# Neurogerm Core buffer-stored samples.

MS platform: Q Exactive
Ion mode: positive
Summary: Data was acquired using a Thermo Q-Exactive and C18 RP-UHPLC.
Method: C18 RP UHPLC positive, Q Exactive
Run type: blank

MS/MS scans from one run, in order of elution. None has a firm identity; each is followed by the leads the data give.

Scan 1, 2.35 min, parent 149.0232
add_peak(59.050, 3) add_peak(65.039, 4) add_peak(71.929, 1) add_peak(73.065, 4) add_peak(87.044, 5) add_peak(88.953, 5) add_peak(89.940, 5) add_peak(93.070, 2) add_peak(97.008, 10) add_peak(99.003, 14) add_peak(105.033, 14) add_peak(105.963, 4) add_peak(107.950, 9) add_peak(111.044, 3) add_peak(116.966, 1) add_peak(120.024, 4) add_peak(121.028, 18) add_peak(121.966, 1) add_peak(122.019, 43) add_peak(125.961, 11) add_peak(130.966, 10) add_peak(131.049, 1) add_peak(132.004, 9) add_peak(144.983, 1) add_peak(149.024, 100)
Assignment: Tentative composition C8H5O3+. A better scan would help confirm this.

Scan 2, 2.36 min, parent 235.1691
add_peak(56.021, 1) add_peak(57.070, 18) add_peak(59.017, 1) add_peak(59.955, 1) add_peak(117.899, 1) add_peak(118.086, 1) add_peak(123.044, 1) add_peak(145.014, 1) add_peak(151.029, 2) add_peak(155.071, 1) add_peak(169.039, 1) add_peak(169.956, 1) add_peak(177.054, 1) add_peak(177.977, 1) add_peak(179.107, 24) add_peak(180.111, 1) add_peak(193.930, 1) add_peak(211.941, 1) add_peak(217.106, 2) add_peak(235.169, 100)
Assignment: [M+H]+ of C15H22O2, probably 3,5-Ditert-butyl-4-hydroxybenzaldehyde, CC(C)(C)c1cc(C=O)cc(C(C)(C)C)c1O. A better scan would help confirm this. Confidence 0.82.
Possible structures for C15H22O2 [M+H]+ (probability): 3,5-Ditert-butyl-4-hydroxybenzaldehyde, CC(C)(C)c1cc(C=O)cc(C(C)(C)C)c1O 0.82 | 3,5-Di-tert-butylsalicylaldehyde, CC(C)(C)c1cc(C=O)c(O)c(C(C)(C)C)c1 0.06 | something else 0.12
Peak formulas, by exact mass: 235.169 C15H23O2+ precursor | 179.107 C11H15O2+ (*c1cc(C=O)cc(C(C)(C)C)c1O) | 123.044 C7H7O2+ | 57.070 C4H9+ (*C(C)(C)C)

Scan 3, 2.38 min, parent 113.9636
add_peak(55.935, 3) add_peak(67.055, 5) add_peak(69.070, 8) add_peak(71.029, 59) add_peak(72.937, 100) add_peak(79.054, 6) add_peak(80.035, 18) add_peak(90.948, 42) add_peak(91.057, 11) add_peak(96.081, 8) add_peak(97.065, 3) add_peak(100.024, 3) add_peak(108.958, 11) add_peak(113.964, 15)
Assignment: Likely iron adduct ion: FeC2H4NO+. Confidence 0.97.

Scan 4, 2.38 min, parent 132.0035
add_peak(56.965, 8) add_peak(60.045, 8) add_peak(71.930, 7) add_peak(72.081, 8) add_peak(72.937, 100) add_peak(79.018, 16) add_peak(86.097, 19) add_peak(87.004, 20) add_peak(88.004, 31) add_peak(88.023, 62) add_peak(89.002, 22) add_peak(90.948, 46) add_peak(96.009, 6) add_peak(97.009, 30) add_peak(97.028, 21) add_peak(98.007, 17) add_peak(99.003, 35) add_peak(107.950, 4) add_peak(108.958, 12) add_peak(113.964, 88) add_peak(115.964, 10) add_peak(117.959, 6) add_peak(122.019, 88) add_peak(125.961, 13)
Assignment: No formula scored well. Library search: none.

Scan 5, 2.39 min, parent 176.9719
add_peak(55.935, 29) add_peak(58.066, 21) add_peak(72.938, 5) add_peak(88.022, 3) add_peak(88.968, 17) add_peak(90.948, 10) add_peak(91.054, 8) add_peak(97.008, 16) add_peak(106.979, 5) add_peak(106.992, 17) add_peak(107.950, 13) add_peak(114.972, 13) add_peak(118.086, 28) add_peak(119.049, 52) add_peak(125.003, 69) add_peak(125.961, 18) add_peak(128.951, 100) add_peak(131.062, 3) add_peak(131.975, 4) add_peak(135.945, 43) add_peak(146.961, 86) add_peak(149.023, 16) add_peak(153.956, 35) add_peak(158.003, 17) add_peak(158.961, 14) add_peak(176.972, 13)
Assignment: Likely inorganic or metal-containing ion. Confidence 0.80.

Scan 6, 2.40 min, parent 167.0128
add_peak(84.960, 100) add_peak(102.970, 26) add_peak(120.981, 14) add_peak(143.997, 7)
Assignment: Likely inorganic or metal-containing ion. Confidence 0.80.

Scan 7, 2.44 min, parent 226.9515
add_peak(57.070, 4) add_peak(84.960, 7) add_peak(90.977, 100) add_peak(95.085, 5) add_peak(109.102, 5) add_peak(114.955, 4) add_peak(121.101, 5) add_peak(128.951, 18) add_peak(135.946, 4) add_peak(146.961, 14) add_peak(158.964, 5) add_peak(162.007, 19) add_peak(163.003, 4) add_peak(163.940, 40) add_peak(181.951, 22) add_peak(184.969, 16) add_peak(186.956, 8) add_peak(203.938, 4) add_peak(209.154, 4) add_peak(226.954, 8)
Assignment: Likely inorganic or metal-containing ion. Confidence 0.80.

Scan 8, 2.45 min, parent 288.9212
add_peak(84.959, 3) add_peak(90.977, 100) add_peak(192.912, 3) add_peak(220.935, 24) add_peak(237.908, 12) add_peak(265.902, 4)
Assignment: Likely inorganic or metal-containing ion. Confidence 0.80.

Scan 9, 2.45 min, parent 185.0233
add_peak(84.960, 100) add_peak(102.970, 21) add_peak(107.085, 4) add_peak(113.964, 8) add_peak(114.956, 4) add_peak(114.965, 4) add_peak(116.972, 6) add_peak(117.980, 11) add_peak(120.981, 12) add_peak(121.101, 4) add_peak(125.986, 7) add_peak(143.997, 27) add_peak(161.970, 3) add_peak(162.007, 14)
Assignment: Likely calcium adduct ion: CaC5H9N2O3+. Confidence 0.93.

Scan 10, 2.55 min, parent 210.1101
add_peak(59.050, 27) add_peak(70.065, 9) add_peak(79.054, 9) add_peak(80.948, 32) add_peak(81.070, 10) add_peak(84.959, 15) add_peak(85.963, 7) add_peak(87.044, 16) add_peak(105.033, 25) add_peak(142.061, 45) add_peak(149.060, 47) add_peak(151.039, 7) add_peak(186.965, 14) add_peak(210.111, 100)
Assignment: Likely formula C9H17NO3 ([M+Na]+, ion C9H17NNaO3+). Another ion of the same compound would help confirm this. Confidence 0.77.
Peak formulas, by exact mass: 210.111 C9H17NNaO3+ precursor | 105.033 C7H5O+ | 87.044 C4H7O2+ | 81.070 C6H9+ | 79.054 C6H7+ | 70.065 C4H8N+ | 59.050 C3H7O+

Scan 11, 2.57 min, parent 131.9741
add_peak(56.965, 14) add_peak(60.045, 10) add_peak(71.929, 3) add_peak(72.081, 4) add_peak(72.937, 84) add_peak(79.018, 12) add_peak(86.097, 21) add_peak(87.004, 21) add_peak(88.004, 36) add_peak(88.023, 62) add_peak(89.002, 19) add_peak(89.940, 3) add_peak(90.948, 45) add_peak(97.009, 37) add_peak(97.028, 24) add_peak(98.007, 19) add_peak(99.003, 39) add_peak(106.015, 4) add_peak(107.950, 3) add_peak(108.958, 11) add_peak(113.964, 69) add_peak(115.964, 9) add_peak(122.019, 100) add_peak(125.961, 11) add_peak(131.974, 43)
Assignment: Likely iron adduct ion: FeC2H6NO2+. Confidence 0.97.

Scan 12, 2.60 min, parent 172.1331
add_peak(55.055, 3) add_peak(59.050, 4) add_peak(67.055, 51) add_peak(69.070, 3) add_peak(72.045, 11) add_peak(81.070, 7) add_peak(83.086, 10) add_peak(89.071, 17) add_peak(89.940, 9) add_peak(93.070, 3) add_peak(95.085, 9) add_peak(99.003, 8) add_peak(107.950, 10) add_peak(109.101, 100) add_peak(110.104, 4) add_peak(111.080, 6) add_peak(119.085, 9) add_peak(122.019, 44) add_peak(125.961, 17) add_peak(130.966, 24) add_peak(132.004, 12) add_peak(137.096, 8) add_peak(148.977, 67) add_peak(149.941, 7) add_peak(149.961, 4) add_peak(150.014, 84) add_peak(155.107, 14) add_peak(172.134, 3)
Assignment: Likely formula C9H14O2 ([M+NH4]+, ion C9H18NO2+). Some main peaks are unassigned, so the spectrum may be mixed.

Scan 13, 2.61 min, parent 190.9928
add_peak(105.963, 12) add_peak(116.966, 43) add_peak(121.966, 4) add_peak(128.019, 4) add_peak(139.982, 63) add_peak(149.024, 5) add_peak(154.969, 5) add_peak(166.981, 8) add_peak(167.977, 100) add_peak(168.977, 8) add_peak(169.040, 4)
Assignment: Likely inorganic or metal-containing ion. Confidence 0.80.

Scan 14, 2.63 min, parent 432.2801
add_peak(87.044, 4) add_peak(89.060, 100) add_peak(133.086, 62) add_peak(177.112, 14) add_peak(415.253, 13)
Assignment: [M+NH4]+ of C18H38O10, probably Nonaethylene glycol, OCCOCCOCCOCCOCCOCCOCCOCCOCCO. Likely class: Organooxygen compounds. Confidence 0.88.
Possible structures for C18H38O10 [M+NH4]+ (probability): Nonaethylene glycol, OCCOCCOCCOCCOCCOCCOCCOCCOCCO 0.88 | something else 0.12
Peak formulas, by exact mass: 415.253 C18H39O10+ (NH3 lost) | 177.112 C8H17O4+ (*CCOCCOCCOCCO) | 133.086 C6H13O3+ (*CCOCCOCCO) | 89.060 C4H9O2+ (*CCOCCO) | 87.044 C4H7O2+

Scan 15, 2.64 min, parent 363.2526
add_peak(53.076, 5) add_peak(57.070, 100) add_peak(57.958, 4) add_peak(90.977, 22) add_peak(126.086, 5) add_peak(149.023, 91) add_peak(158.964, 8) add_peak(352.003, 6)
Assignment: Tentatively Diheptyl phthalate, CCCCCCCOC(=O)c1ccccc1C(=O)OCCCCCCC or a related isomer (C22H34O4, [M+H]+). Likely class: Benzene and substituted derivatives. Confidence 0.64.
Possible structures for C22H34O4 [M+H]+ (probability): Diisoheptyl phthalate, CC(C)CCCCOC(=O)c1ccccc1C(=O)OCCCCC(C)C 0.30 | Diheptyl phthalate, CCCCCCCOC(=O)c1ccccc1C(=O)OCCCCCCC 0.13 | bis(4,4-dimethylpentyl) benzene-1,2-dicarboxylate, CC(C)(C)CCCOC(=O)c1ccccc1C(=O)OCCCC(C)(C)C 0.08 | bis(2-ethylpentyl) benzene-1,2-dicarboxylate, CCCC(CC)COC(=O)c1ccccc1C(=O)OCC(CC)CCC 0.05 | bis(4-methylhexyl) benzene-1,2-dicarboxylate, CCC(C)CCCOC(=O)c1ccccc1C(=O)OCCCC(C)CC 0.05 | something else 0.39
Peak formulas, by exact mass: 149.023 C8H5O3+ | 57.070 C4H9+

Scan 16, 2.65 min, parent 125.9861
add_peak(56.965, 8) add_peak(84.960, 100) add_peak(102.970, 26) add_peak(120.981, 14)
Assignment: Likely calcium adduct ion: CaC3H4NO2+. Confidence 0.65.
